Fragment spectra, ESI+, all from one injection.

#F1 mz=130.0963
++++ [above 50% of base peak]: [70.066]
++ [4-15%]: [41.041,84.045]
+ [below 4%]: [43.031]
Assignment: Ion C5H12N3O+, likely [M+H]+ of C5H11N3O; structure open. RT 6.1 min.
Peaks: 70.066 C4H8N+ loss of CH4N2O; 84.045 C4H6NO+ loss of CH6N2

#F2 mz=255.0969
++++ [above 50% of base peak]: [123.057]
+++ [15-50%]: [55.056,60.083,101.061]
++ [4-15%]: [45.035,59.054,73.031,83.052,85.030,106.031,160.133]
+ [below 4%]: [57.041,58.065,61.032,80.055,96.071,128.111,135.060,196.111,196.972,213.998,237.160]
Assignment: Tentatively Nicotinamide riboside, NC(=O)c1ccc[n+](C2OC(CO)C(O)C2O)c1 or a related isomer (C11H15N2O5, [M]+). RT 6.1 min.
Chance of each structure for C11H15N2O5 [M]+: 49% Nicotinamide riboside, NC(=O)c1ccc[n+](C2OC(CO)C(O)C2O)c1; 51% something else
Peaks: 45.035 C2H5O+; 85.030 C4H5O2+ loss of C7H10N2O3; 101.061 C5H9O2+ loss of C6H6N2O3; 123.057 C6H7N2O+ loss of C5H8O4

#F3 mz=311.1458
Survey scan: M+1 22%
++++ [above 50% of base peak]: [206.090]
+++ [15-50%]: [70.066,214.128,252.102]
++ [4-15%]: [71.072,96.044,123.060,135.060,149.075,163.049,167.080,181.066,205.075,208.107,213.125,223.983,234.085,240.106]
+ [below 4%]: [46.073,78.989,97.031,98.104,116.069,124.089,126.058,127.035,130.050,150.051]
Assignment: Likely histidine, NC(Cc1c[nH]cn1)C(=O)O (C6H9N3O2, [2M+H]+). Class: Carboxylic acids and derivatives. This ion alone may not settle the call. RT 6.1 min.
Peaks: 70.066 C4H8N+; 206.090 C5H12N5O4+ loss of C7H7N; 208.107 C5H14N5O4+ loss of C7H5N; 213.125 C10H17N2O3+ loss of C2H2N4O; 252.102 C11H14N3O4+ loss of CH5N3

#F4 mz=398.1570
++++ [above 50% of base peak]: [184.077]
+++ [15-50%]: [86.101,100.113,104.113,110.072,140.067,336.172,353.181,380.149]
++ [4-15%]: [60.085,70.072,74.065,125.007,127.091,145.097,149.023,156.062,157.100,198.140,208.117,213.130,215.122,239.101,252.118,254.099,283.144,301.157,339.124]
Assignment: Neutral losses: H2O to 380.149. Fragments with one fitting formula: 145.097 C6H13N2O2+, 100.113 C6H14N+. Tentative formulas, best first: C14H28N3O8S+ (score 0.27, explains 85%). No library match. RT 6.1 min.

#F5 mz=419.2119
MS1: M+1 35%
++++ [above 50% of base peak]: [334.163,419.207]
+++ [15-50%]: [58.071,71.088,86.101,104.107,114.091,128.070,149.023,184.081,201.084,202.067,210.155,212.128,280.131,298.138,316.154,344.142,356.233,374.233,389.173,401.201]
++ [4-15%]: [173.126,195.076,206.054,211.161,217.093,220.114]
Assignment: Fragments with one fitting formula: 104.107 C5H14NO+, 71.088 C5H11+. Often a marker: 104.107 (choline); isomers are possible. No formula scored well. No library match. RT 6.1 min.

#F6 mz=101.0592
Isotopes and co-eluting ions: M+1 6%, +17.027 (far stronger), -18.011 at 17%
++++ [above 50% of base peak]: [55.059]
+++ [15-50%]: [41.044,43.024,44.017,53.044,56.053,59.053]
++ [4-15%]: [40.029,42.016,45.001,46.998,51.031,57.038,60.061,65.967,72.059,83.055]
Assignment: Ion C5H9O2+, likely [M+H]+ of C5H8O2; structure open. Much of the strong signal is not assigned to this ion. RT 6.1 min.

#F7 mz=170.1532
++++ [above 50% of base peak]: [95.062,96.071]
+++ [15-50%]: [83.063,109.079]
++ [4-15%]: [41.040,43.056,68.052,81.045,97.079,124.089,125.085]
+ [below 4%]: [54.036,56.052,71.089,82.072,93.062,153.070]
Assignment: Best ion formula, uncertain: C10H20NO+. Much of the strong signal is not assigned to this ion. RT 6.1 min.

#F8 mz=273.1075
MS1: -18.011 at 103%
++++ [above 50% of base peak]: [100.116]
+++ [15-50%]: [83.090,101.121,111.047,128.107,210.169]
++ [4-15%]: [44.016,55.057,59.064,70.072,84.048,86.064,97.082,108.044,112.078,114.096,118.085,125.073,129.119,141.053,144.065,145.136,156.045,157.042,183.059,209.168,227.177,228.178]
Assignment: Best ion formula, uncertain: C11H17N2O6+. This ion alone may not settle the call. Much of the strong signal is not assigned to this ion. RT 6.1 min.

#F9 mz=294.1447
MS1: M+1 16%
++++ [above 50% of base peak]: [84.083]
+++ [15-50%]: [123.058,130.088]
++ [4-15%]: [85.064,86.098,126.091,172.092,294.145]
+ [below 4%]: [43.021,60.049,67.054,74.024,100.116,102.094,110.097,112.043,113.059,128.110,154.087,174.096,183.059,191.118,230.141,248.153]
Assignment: Ion C14H20N3O4+, likely [M]+ of C14H20N3O4; structure open. Class: Carboxylic acids and derivatives. RT 6.1 min.
Chance of each structure for C14H20N3O4 [M]+: 16% CC(=O)NC(CCCC[n+]1cccc(C(N)=O)c1)C(=O)O (in silico); 84% something else
Peaks: 84.083 C5H10N+; 86.098 C5H12N+; 126.091 C7H12NO+ loss of C7H8N2O3; 130.088 C6H12NO2+ loss of C8H8N2O2; 294.145 C14H20N3O4+ precursor

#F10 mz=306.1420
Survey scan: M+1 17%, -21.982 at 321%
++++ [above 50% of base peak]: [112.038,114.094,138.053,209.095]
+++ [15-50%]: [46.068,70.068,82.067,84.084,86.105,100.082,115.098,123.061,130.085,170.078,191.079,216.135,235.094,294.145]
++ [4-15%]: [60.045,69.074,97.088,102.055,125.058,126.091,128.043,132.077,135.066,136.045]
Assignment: Fragments with one fitting formula: 102.055 C4H8NO2+, 82.067 C5H8N+, 60.045 C2H6NO+. No formula scored well. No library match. RT 6.1 min.

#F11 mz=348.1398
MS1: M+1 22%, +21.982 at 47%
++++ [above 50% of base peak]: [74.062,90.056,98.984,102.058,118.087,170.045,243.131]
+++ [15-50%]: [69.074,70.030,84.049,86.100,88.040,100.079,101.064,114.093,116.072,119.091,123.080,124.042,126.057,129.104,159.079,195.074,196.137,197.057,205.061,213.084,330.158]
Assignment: Fragments with one fitting formula: 118.087 C5H12NO2+, 116.072 C5H10NO2+, 90.056 C3H8NO2+, 88.040 C3H6NO2+, 70.030 C3H4NO+. No formula scored well. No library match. RT 6.1 min.

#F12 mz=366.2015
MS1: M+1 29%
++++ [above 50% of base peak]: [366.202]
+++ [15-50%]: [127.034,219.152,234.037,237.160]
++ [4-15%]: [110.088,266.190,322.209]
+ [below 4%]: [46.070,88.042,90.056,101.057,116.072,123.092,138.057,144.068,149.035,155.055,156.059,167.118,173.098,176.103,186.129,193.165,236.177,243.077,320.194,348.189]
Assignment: Neutral losses: C5H7NO3 to 237.160. Fragments with one fitting formula: 116.072 C5H10NO2+, 90.056 C3H8NO2+, 88.042 C3H6NO2+. No formula scored well. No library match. RT 6.1 min.

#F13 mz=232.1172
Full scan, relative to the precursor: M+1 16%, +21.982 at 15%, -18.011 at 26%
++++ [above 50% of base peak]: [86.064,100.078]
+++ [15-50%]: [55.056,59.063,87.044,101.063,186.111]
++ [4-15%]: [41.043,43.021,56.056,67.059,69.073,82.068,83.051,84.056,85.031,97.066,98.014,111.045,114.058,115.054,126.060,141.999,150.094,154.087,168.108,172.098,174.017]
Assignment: Ion C10H18NO5+, likely [M+H]+ of C10H17NO5; structure open. Much of the strong signal is not assigned to this ion. RT 6.1 min.

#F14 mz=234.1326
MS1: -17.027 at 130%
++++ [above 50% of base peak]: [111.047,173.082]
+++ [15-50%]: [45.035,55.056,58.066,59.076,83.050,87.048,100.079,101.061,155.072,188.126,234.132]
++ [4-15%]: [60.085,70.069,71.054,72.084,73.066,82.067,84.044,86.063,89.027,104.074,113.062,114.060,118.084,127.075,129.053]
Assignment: Best ion formula, uncertain: C10H20NO5+. This spectrum alone may not be enough to confirm it. RT 6.1 min.
Peaks: 45.035 C2H5O+ loss of C8H15NO4; 73.066 C4H9O+ loss of C6H11NO4; 83.050 C5H7O+ loss of C5H13NO4; 101.061 C5H9O2+ loss of C5H11NO3; 127.075 C7H11O2+ loss of C3H9NO3; 155.072 C8H11O3+ loss of C2H9NO2; 173.082 C8H13O4+ loss of C2H7NO

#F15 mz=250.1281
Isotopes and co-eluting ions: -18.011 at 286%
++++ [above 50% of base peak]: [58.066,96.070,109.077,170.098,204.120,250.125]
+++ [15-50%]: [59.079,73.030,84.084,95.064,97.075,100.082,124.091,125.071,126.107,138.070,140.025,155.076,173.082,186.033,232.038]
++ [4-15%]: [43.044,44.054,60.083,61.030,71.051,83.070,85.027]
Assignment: Fragments with one fitting formula: 109.077 C6H9N2+, 73.030 C3H5O2+, 71.051 C4H7O+, 61.030 C2H5O2+, 58.066 C3H8N+. No formula scored well. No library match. RT 6.1 min.

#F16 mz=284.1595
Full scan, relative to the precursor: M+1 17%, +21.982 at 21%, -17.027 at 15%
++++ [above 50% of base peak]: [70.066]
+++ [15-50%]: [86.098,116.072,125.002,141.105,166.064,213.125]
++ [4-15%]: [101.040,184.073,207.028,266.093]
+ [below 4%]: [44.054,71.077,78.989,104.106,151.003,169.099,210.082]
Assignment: Tentative formulas, best first: C13H22N3O4+ (score 0.62, explains 67%). The first would be C13H21N3O4 as [M+H]+. If C13H22N3O4+: assigned ions: 213.125 C10H17N2O3+, 184.073 C7H10N3O3+, 141.105 C7H13N2O+, 116.072 C5H10NO2+, 101.040 C8H5+, 86.098 C5H12N+, 70.066 C4H8N+. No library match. RT 6.1 min.

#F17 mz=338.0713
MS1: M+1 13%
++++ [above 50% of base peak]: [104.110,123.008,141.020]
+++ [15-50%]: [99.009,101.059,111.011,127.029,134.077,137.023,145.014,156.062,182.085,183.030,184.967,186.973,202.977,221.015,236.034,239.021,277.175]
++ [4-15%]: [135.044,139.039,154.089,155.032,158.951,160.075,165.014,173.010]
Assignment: Fragments with one fitting formula: 154.089 C8H12NO2+, 99.009 C4H3O3+. No formula scored well. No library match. RT 6.1 min.

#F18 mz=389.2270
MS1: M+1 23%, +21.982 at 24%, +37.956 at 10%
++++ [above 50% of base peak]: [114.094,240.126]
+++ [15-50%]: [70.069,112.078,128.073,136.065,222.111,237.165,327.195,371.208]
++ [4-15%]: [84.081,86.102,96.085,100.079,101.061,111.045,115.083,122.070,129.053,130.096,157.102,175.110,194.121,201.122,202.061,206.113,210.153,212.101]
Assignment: Fragments with one fitting formula: 128.073 C6H10NO2+, 84.081 C5H10N+. No formula scored well. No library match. RT 6.1 min.

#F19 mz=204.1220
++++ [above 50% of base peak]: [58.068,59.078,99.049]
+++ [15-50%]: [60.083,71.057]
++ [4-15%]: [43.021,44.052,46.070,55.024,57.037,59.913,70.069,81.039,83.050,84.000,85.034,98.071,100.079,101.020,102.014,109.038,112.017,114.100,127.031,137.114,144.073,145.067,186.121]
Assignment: Best ion formula, uncertain: C9H18NO4+. Much of the strong signal is not assigned to this ion. RT 6.1 min.

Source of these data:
Source: Haliotis discus hannai
Mass spectrometer: ABI Sciex 5600 TripleTOF
This injection: treatment: 31 °C acute heat for 3 hours; acclimation: 30 °C for 62 days; material: hepatopancreas; method: positive ion mode, HILIC; heat exposure: group H exposure to 31°C for 3hours; chromatography: HILIC; Acquity UPLC BEH Amide (100 x 2.1mm, 1.7µm)
Dataset: Metabolomics Adaptation of Juvenile Pacific Abalone Haliotis discus hannai to Heat Stress
Accession: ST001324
